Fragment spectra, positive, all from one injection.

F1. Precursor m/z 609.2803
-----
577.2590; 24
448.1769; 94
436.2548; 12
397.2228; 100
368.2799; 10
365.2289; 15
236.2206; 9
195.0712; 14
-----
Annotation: [M+H]+ of C33H40N2O9; best candidate, uncertain: Reserpine, COC(=O)C1C2CC3c4[nH]c5cc(OC)ccc5c4CCN3CC2CC(OC(=O)c2cc(OC)c(OC)c(OC)c2)C1OC. A better scan would help confirm this. Confidence 0.54. It comes off at 511 s. Energy setting: 35.
Chance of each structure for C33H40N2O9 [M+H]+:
0.54 Reserpine, COC(=O)C1C2CC3c4[nH]c5cc(OC)ccc5c4CCN3CC2CC(OC(=O)c2cc(OC)c(OC)c(OC)c2)C1OC
0.08 Methoserpidine, COC(=O)C1C2CC3c4[nH]c5ccc(OC)cc5c4CCN3CC2CC(OC(=O)c2cc(OC)c(OC)c(OC)c2)C1OC
0.38 none of these
Annotated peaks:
397.2228 = C21H33O7+
448.1769 = C26H26NO6+
577.2590 = C32H37N2O8+ (loss of CH4O)

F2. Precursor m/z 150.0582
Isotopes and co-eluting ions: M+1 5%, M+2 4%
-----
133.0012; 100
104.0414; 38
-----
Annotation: Composition C5H12NO2S+; not identified further. A better scan would help confirm this. Much of the strong signal is not assigned to this ion. It comes off at 514 s. Energy setting: 35.

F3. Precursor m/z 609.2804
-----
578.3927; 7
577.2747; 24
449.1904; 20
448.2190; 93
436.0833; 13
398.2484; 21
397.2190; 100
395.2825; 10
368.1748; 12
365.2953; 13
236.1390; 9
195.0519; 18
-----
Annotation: Best ion formula, uncertain: C33H41N2O9+. Class: Corynanthean-type alkaloids. Confidence 0.66. It comes off at 478 s. Energy setting: 35.
Annotated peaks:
365.2953 = C25H37N2+
398.2484 = C28H32NO+
449.1904 = C22H29N2O8+

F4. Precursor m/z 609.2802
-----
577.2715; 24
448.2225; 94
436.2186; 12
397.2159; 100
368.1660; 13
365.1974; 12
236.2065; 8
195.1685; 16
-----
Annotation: Tentatively Reserpine, COC(=O)C1C2CC3c4[nH]c5cc(OC)ccc5c4CCN3CC2CC(OC(=O)c2cc(OC)c(OC)c(OC)c2)C1OC or a related isomer (C33H40N2O9, [M+H]+). Class: Corynanthean-type alkaloids. Confidence 0.67. It comes off at 491 s. Energy setting: 35.
Chance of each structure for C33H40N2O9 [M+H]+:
0.44 Reserpine, COC(=O)C1C2CC3c4[nH]c5cc(OC)ccc5c4CCN3CC2CC(OC(=O)c2cc(OC)c(OC)c(OC)c2)C1OC
0.11 Methoserpidine, COC(=O)C1C2CC3c4[nH]c5ccc(OC)cc5c4CCN3CC2CC(OC(=O)c2cc(OC)c(OC)c(OC)c2)C1OC
0.45 none of these
Annotated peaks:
365.1974 = C20H29O6+
368.1660 = C25H22NO2+

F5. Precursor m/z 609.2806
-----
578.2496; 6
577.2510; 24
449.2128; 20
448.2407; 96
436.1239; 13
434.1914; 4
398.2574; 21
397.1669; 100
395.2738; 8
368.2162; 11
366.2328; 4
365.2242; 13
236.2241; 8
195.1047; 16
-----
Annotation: [M+H]+ of C33H40N2O9; best candidate, uncertain: Reserpine, COC(=O)C1C2CC3c4[nH]c5cc(OC)ccc5c4CCN3CC2CC(OC(=O)c2cc(OC)c(OC)c(OC)c2)C1OC. A better scan would help confirm this. Confidence 0.52. It comes off at 479 s. Energy setting: 35.
Chance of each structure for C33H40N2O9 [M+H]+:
0.52 Reserpine, COC(=O)C1C2CC3c4[nH]c5cc(OC)ccc5c4CCN3CC2CC(OC(=O)c2cc(OC)c(OC)c(OC)c2)C1OC
0.05 Methoserpidine, COC(=O)C1C2CC3c4[nH]c5ccc(OC)cc5c4CCN3CC2CC(OC(=O)c2cc(OC)c(OC)c(OC)c2)C1OC
0.43 none of these
Annotated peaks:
395.2738 = C30H35+
577.2510 = C32H37N2O8+ (loss of CH4O)

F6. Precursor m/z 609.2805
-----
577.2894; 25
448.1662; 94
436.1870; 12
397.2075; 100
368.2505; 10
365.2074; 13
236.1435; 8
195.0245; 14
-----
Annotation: Tentatively Reserpine, COC(=O)C1C2CC3c4[nH]c5cc(OC)ccc5c4CCN3CC2CC(OC(=O)c2cc(OC)c(OC)c(OC)c2)C1OC or a related isomer (C33H40N2O9, [M+H]+). Confidence 0.59. It comes off at 506 s. Energy setting: 35.
Chance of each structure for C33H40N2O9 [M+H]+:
0.33 Reserpine, COC(=O)C1C2CC3c4[nH]c5cc(OC)ccc5c4CCN3CC2CC(OC(=O)c2cc(OC)c(OC)c(OC)c2)C1OC
0.67 none of these
Annotated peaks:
236.1435 = C17H18N+
365.2074 = C19H29N2O5+

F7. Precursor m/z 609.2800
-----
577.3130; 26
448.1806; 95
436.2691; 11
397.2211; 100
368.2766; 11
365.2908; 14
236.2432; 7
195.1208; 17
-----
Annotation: Likely Reserpine, COC(=O)C1C2CC3c4[nH]c5cc(OC)ccc5c4CCN3CC2CC(OC(=O)c2cc(OC)c(OC)c(OC)c2)C1OC or a close isomer (C33H40N2O9, [M+H]+). A better scan would help confirm this. Confidence 0.79. It comes off at 495 s. Energy setting: 35.
Chance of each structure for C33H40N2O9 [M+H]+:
0.40 Reserpine, COC(=O)C1C2CC3c4[nH]c5cc(OC)ccc5c4CCN3CC2CC(OC(=O)c2cc(OC)c(OC)c(OC)c2)C1OC
0.14 Methoserpidine, COC(=O)C1C2CC3c4[nH]c5ccc(OC)cc5c4CCN3CC2CC(OC(=O)c2cc(OC)c(OC)c(OC)c2)C1OC
0.46 none of these
Annotated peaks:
195.1208 = C8H19O5+

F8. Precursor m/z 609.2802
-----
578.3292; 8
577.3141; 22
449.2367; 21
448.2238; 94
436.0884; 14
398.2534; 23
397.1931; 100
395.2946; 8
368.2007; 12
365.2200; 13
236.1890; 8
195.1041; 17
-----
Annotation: Tentatively Reserpine, COC(=O)C1C2CC3c4[nH]c5cc(OC)ccc5c4CCN3CC2CC(OC(=O)c2cc(OC)c(OC)c(OC)c2)C1OC or a related isomer (C33H40N2O9, [M+H]+). Class: Corynanthean-type alkaloids. A better scan would help confirm this. Confidence 0.55. It comes off at 498 s. Energy setting: 35.
Chance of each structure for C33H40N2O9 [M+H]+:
0.32 Reserpine, COC(=O)C1C2CC3c4[nH]c5cc(OC)ccc5c4CCN3CC2CC(OC(=O)c2cc(OC)c(OC)c(OC)c2)C1OC
0.10 Methoserpidine, COC(=O)C1C2CC3c4[nH]c5ccc(OC)cc5c4CCN3CC2CC(OC(=O)c2cc(OC)c(OC)c(OC)c2)C1OC
0.58 none of these
Annotated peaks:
368.2007 = C26H26NO+

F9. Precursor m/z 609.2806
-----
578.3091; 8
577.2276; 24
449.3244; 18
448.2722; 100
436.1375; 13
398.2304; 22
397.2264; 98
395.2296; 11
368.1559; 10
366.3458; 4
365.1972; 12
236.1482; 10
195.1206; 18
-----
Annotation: [M+H]+ of C33H40N2O9; best candidate, uncertain: Reserpine, COC(=O)C1C2CC3c4[nH]c5cc(OC)ccc5c4CCN3CC2CC(OC(=O)c2cc(OC)c(OC)c(OC)c2)C1OC. A better scan would help confirm this. Confidence 0.57. It comes off at 481 s. Energy setting: 35.
Chance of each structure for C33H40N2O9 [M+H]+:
0.57 Reserpine, COC(=O)C1C2CC3c4[nH]c5cc(OC)ccc5c4CCN3CC2CC(OC(=O)c2cc(OC)c(OC)c(OC)c2)C1OC
0.13 Methoserpidine, COC(=O)C1C2CC3c4[nH]c5ccc(OC)cc5c4CCN3CC2CC(OC(=O)c2cc(OC)c(OC)c(OC)c2)C1OC
0.30 none of these
Annotated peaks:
236.1482 = C10H22NO5+
365.1972 = C20H29O6+
397.2264 = C27H29N2O+
436.1375 = C24H22NO7+

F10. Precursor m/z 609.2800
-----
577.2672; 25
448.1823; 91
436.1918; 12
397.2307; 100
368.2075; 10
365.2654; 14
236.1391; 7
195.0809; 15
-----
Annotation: Best ion formula, uncertain: C33H41N2O9+. A better scan would help confirm this. It comes off at 493 s. Energy setting: 35.

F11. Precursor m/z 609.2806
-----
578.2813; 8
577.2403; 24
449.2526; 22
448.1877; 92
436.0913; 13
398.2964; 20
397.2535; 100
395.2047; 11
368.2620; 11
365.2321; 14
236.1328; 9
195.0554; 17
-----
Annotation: Best ion formula, uncertain: C33H41N2O9+. A better scan would help confirm this. Confidence 0.84. It comes off at 485 s. Energy setting: 35.
Annotated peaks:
195.0554 = C12H7N2O+
365.2321 = C21H33O5+

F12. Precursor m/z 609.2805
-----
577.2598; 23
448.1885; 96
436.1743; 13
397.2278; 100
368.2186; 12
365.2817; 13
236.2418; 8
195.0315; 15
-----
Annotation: [M+H]+ of C33H40N2O9; best candidate, uncertain: Reserpine, COC(=O)C1C2CC3c4[nH]c5cc(OC)ccc5c4CCN3CC2CC(OC(=O)c2cc(OC)c(OC)c(OC)c2)C1OC. A better scan would help confirm this. Confidence 0.58. It comes off at 490 s. Energy setting: 35.
Chance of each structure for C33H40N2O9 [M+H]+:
0.58 Reserpine, COC(=O)C1C2CC3c4[nH]c5cc(OC)ccc5c4CCN3CC2CC(OC(=O)c2cc(OC)c(OC)c(OC)c2)C1OC
0.13 Methoserpidine, COC(=O)C1C2CC3c4[nH]c5ccc(OC)cc5c4CCN3CC2CC(OC(=O)c2cc(OC)c(OC)c(OC)c2)C1OC
0.29 none of these
Annotated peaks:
397.2278 = C27H29N2O+
436.1743 = C25H26NO6+
448.1885 = C30H26NO3+
577.2598 = C32H37N2O8+ (loss of CH4O)

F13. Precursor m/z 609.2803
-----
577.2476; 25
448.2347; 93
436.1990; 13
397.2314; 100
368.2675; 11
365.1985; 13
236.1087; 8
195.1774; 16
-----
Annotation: [M+H]+ of C33H40N2O9; best candidate, uncertain: Reserpine, COC(=O)C1C2CC3c4[nH]c5cc(OC)ccc5c4CCN3CC2CC(OC(=O)c2cc(OC)c(OC)c(OC)c2)C1OC. A better scan would help confirm this. Confidence 0.50. It comes off at 510 s. Energy setting: 35.
Chance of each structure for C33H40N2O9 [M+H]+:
0.50 Reserpine, COC(=O)C1C2CC3c4[nH]c5cc(OC)ccc5c4CCN3CC2CC(OC(=O)c2cc(OC)c(OC)c(OC)c2)C1OC
0.17 Methoserpidine, COC(=O)C1C2CC3c4[nH]c5ccc(OC)cc5c4CCN3CC2CC(OC(=O)c2cc(OC)c(OC)c(OC)c2)C1OC
0.33 none of these
Annotated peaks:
236.1087 = C16H14NO+
436.1990 = C22H30NO8+
448.2347 = C24H34NO7+

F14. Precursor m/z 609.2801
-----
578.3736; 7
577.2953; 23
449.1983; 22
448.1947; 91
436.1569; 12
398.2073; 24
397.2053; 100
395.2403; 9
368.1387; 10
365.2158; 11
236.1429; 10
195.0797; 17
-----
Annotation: Likely Reserpine, COC(=O)C1C2CC3c4[nH]c5cc(OC)ccc5c4CCN3CC2CC(OC(=O)c2cc(OC)c(OC)c(OC)c2)C1OC or a close isomer (C33H40N2O9, [M+H]+). A better scan would help confirm this. Confidence 0.71. It comes off at 483 s. Energy setting: 35.
Chance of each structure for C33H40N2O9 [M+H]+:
0.35 Reserpine, COC(=O)C1C2CC3c4[nH]c5cc(OC)ccc5c4CCN3CC2CC(OC(=O)c2cc(OC)c(OC)c(OC)c2)C1OC
0.12 Methoserpidine, COC(=O)C1C2CC3c4[nH]c5ccc(OC)cc5c4CCN3CC2CC(OC(=O)c2cc(OC)c(OC)c(OC)c2)C1OC
0.53 none of these
Annotated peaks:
195.0797 = C14H11O+
236.1429 = C17H18N+
365.2158 = C17H33O8+
436.1569 = C21H26NO9+

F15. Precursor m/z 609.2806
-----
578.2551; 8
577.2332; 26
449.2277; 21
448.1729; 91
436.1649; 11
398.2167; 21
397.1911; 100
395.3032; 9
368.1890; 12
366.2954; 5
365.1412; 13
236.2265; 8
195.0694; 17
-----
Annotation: [M+H]+ of C33H40N2O9; best candidate, uncertain: Reserpine, COC(=O)C1C2CC3c4[nH]c5cc(OC)ccc5c4CCN3CC2CC(OC(=O)c2cc(OC)c(OC)c(OC)c2)C1OC. A better scan would help confirm this. Confidence 0.55. It comes off at 499 s. Energy setting: 35.
Chance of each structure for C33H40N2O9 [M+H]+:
0.55 Reserpine, COC(=O)C1C2CC3c4[nH]c5cc(OC)ccc5c4CCN3CC2CC(OC(=O)c2cc(OC)c(OC)c(OC)c2)C1OC
0.05 Methoserpidine, COC(=O)C1C2CC3c4[nH]c5ccc(OC)cc5c4CCN3CC2CC(OC(=O)c2cc(OC)c(OC)c(OC)c2)C1OC
0.40 none of these
Annotated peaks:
365.1412 = C22H21O5+
397.1911 = C26H25N2O2+
398.2167 = C20H32NO7+
449.2277 = C23H33N2O7+

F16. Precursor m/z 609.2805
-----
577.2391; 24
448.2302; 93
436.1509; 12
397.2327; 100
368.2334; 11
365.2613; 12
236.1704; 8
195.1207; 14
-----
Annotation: [M+H]+ of C33H40N2O9; best candidate, uncertain: Reserpine, COC(=O)C1C2CC3c4[nH]c5cc(OC)ccc5c4CCN3CC2CC(OC(=O)c2cc(OC)c(OC)c(OC)c2)C1OC. A better scan would help confirm this. Confidence 0.51. It comes off at 501 s. Energy setting: 35.
Chance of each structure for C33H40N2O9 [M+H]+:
0.51 Reserpine, COC(=O)C1C2CC3c4[nH]c5cc(OC)ccc5c4CCN3CC2CC(OC(=O)c2cc(OC)c(OC)c(OC)c2)C1OC
0.11 Methoserpidine, COC(=O)C1C2CC3c4[nH]c5ccc(OC)cc5c4CCN3CC2CC(OC(=O)c2cc(OC)c(OC)c(OC)c2)C1OC
0.38 none of these
Annotated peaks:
397.2327 = C20H33N2O6+

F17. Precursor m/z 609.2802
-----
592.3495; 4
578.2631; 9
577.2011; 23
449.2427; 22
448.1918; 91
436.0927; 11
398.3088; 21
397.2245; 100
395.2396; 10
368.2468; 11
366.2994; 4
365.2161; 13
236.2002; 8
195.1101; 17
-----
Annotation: Tentatively Reserpine, COC(=O)C1C2CC3c4[nH]c5cc(OC)ccc5c4CCN3CC2CC(OC(=O)c2cc(OC)c(OC)c(OC)c2)C1OC or a related isomer (C33H40N2O9, [M+H]+). A better scan would help confirm this. Confidence 0.62. It comes off at 486 s. Energy setting: 35.
Chance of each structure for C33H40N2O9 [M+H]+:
0.28 Reserpine, COC(=O)C1C2CC3c4[nH]c5cc(OC)ccc5c4CCN3CC2CC(OC(=O)c2cc(OC)c(OC)c(OC)c2)C1OC
0.11 Methoserpidine, COC(=O)C1C2CC3c4[nH]c5ccc(OC)cc5c4CCN3CC2CC(OC(=O)c2cc(OC)c(OC)c(OC)c2)C1OC
0.61 none of these
Annotated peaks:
236.2002 = C15H26NO+
365.2161 = C17H33O8+
448.1918 = C30H26NO3+
449.2427 = C27H33N2O4+

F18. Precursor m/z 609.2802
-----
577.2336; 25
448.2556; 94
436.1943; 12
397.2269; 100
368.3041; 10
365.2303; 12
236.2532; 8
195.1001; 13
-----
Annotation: Best ion formula, uncertain: C33H41N2O9+. A better scan would help confirm this. Confidence 0.71. It comes off at 505 s. Energy setting: 35.
Chance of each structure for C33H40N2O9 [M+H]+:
0.30 Reserpine, COC(=O)C1C2CC3c4[nH]c5cc(OC)ccc5c4CCN3CC2CC(OC(=O)c2cc(OC)c(OC)c(OC)c2)C1OC
0.10 Methoserpidine, COC(=O)C1C2CC3c4[nH]c5ccc(OC)cc5c4CCN3CC2CC(OC(=O)c2cc(OC)c(OC)c(OC)c2)C1OC
0.60 none of these
Annotated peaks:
195.1001 = C11H15O3+
397.2269 = C27H29N2O+
436.1943 = C22H30NO8+

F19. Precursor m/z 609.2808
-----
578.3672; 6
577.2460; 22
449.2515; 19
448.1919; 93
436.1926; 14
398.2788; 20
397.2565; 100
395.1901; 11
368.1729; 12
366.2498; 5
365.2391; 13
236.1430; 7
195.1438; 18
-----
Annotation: Best ion formula, uncertain: C33H41N2O9+. It comes off at 476 s. Energy setting: 35.

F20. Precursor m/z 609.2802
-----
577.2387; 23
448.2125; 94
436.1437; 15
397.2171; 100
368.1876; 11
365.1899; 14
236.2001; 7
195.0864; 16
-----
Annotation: Likely Reserpine, COC(=O)C1C2CC3c4[nH]c5cc(OC)ccc5c4CCN3CC2CC(OC(=O)c2cc(OC)c(OC)c(OC)c2)C1OC or a close isomer (C33H40N2O9, [M+H]+). Confidence 0.82. It comes off at 496 s. Energy setting: 35.
Chance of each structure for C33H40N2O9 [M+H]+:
0.08 Reserpine, COC(=O)C1C2CC3c4[nH]c5cc(OC)ccc5c4CCN3CC2CC(OC(=O)c2cc(OC)c(OC)c(OC)c2)C1OC
0.08 Methoserpidine, COC(=O)C1C2CC3c4[nH]c5ccc(OC)cc5c4CCN3CC2CC(OC(=O)c2cc(OC)c(OC)c(OC)c2)C1OC
0.84 none of these
Annotated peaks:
195.0864 = C7H15O6+
236.2001 = C15H26NO+
368.1876 = C22H26NO4+
448.2125 = C27H30NO5+

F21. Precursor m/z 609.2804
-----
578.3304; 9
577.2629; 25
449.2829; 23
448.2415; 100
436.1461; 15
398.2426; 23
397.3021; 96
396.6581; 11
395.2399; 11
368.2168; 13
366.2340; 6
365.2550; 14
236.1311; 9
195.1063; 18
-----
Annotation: Best ion formula, uncertain: C33H41N2O9+. A better scan would help confirm this. It comes off at 503 s. Energy setting: 35.

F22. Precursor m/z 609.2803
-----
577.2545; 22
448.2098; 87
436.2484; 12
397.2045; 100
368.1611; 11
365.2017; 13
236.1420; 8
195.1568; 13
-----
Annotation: [M+H]+ of C33H40N2O9; best candidate, uncertain: Reserpine, COC(=O)C1C2CC3c4[nH]c5cc(OC)ccc5c4CCN3CC2CC(OC(=O)c2cc(OC)c(OC)c(OC)c2)C1OC. A better scan would help confirm this. Confidence 0.70. It comes off at 514 s. Energy setting: 35.
Chance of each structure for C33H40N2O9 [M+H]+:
0.70 Reserpine, COC(=O)C1C2CC3c4[nH]c5cc(OC)ccc5c4CCN3CC2CC(OC(=O)c2cc(OC)c(OC)c(OC)c2)C1OC
0.06 Methoserpidine, COC(=O)C1C2CC3c4[nH]c5ccc(OC)cc5c4CCN3CC2CC(OC(=O)c2cc(OC)c(OC)c(OC)c2)C1OC
0.04 COC(=O)C1C(OC)C(OC(=O)c2cc(OC)c(OC)c(OC)c2)CC2CCN3CCc4c([nH]c5cc(OC)ccc45)C3C21
0.20 none of these
Annotated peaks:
236.1420 = C17H18N+
365.2017 = C26H25N2+
436.2484 = C27H34NO4+
448.2098 = C27H30NO5+
577.2545 = C32H37N2O8+ (loss of CH4O)

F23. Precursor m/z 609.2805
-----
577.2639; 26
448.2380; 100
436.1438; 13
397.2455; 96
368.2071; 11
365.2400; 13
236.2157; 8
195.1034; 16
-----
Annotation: Likely Reserpine, COC(=O)C1C2CC3c4[nH]c5cc(OC)ccc5c4CCN3CC2CC(OC(=O)c2cc(OC)c(OC)c(OC)c2)C1OC (C33H40N2O9, [M+H]+). A better scan would help confirm this. Confidence 0.74. It comes off at 508 s. Energy setting: 35.
Chance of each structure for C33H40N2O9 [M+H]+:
0.74 Reserpine, COC(=O)C1C2CC3c4[nH]c5cc(OC)ccc5c4CCN3CC2CC(OC(=O)c2cc(OC)c(OC)c(OC)c2)C1OC
0.07 Methoserpidine, COC(=O)C1C2CC3c4[nH]c5ccc(OC)cc5c4CCN3CC2CC(OC(=O)c2cc(OC)c(OC)c(OC)c2)C1OC
0.05 COC(=O)C1C(OC)C(OC(=O)c2cc(OC)c(OC)c(OC)c2)CC2CCN3CCc4c([nH]c5cc(OC)ccc45)C3C21
0.14 none of these
Annotated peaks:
195.1034 = C11H15O3+
368.2071 = C19H30NO6+

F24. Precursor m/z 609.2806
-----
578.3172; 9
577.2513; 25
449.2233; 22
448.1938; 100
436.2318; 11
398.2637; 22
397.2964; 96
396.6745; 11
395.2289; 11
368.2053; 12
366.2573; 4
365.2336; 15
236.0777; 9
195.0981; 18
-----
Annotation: [M+H]+ of C33H40N2O9; best candidate, uncertain: Reserpine, COC(=O)C1C2CC3c4[nH]c5cc(OC)ccc5c4CCN3CC2CC(OC(=O)c2cc(OC)c(OC)c(OC)c2)C1OC. A better scan would help confirm this. Confidence 0.52. It comes off at 488 s. Energy setting: 35.
Chance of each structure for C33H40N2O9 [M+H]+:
0.52 Reserpine, COC(=O)C1C2CC3c4[nH]c5cc(OC)ccc5c4CCN3CC2CC(OC(=O)c2cc(OC)c(OC)c(OC)c2)C1OC
0.18 Methoserpidine, COC(=O)C1C2CC3c4[nH]c5ccc(OC)cc5c4CCN3CC2CC(OC(=O)c2cc(OC)c(OC)c(OC)c2)C1OC
0.04 COC(=O)C1=C(OC)C(OC(=O)c2cc(OC)c(OC)c(OC)c2)CC2CN3CCC4c5ccc(OC)cc5NC4C3CC12
0.26 none of these
Annotated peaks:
195.0981 = C6H15N2O5+
236.0777 = C8H14NO7+
365.2336 = C21H33O5+
368.2053 = C19H30NO6+
436.2318 = C23H34NO7+
449.2233 = C30H29N2O2+
577.2513 = C32H37N2O8+ (loss of CH4O)

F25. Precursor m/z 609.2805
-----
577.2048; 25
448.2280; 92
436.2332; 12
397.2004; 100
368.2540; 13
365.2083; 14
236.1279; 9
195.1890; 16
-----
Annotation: [M+H]+ of C33H40N2O9; best candidate, uncertain: Reserpine, COC(=O)C1C2CC3c4[nH]c5cc(OC)ccc5c4CCN3CC2CC(OC(=O)c2cc(OC)c(OC)c(OC)c2)C1OC. A better scan would help confirm this. Confidence 0.52. It comes off at 513 s. Energy setting: 35.
Chance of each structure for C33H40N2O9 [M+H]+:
0.52 Reserpine, COC(=O)C1C2CC3c4[nH]c5cc(OC)ccc5c4CCN3CC2CC(OC(=O)c2cc(OC)c(OC)c(OC)c2)C1OC
0.11 Methoserpidine, COC(=O)C1C2CC3c4[nH]c5ccc(OC)cc5c4CCN3CC2CC(OC(=O)c2cc(OC)c(OC)c(OC)c2)C1OC
0.37 none of these
Annotated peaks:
236.1279 = C13H18NO3+
436.2332 = C23H34NO7+
448.2280 = C31H30NO2+

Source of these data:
Source given for the study: Cucurbita maxima
Mass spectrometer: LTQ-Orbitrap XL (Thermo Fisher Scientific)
Run details: tissue: fruit; treatment: boiled; organism: Cucurbita maxima; isolate: KDRI2022_SE67_CM0001
Dataset: LC-MS analysis of boiled squash
Accession: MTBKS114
